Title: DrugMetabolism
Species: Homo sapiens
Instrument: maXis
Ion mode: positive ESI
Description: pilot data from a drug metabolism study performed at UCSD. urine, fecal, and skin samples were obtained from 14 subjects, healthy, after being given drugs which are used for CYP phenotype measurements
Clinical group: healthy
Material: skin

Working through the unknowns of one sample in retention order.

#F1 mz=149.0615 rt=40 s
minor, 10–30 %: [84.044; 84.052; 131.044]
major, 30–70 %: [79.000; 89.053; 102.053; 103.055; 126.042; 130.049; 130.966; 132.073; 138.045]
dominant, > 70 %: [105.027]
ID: Losses from the precursor: CH2O2 to 103.055.

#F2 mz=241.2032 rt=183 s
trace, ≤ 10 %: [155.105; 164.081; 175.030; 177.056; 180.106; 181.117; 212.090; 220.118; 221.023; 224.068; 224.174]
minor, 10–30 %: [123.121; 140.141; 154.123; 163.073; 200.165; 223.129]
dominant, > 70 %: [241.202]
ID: Losses from the precursor: NH3 to 224.174. Small ions: 154.123 C9H16NO+.

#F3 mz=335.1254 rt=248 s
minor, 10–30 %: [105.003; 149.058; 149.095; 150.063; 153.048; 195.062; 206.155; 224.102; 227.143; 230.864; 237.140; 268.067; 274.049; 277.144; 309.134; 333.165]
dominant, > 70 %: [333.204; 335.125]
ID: Best ion formula, uncertain: C19H20NaO4+. This ion alone may not settle the call.
